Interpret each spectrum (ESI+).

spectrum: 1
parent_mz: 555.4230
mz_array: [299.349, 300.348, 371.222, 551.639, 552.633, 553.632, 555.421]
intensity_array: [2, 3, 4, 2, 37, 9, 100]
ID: Ion formula probably C30H60NaO7+. Another ion of the same compound would help confirm this. RT = 33.2 min

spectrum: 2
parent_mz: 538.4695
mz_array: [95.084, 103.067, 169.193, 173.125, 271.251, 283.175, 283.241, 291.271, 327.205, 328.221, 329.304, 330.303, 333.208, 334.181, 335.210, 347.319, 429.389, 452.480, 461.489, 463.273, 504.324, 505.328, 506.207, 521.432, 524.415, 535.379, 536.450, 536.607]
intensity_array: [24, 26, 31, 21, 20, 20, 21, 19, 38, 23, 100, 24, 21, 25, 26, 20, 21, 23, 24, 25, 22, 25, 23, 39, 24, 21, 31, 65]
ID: By mass alone: 169.193 C12H25+. Formula: undetermined. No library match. RT = 33.4 min

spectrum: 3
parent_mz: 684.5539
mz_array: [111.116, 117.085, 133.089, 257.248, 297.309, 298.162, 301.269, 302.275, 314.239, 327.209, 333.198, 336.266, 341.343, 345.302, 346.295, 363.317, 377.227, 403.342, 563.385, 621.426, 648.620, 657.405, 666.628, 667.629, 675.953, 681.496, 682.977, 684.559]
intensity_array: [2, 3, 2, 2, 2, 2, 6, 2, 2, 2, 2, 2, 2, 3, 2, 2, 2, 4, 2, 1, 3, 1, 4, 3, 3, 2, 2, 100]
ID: By mass alone: 111.116 C8H15+. Formula: undetermined. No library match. RT = 34.5 min

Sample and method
Organism or sample type: Bacteria (unidentified marine isolate)
MS platform: micrOTOF-Q II
Medium: A1 liquid medium
Material: bacterial culture extract
Method: C18 reverse phase, ESI positive, micrOTOF-Q II
Insecticidal activity class: C
Extract: ethyl acetate
Dataset: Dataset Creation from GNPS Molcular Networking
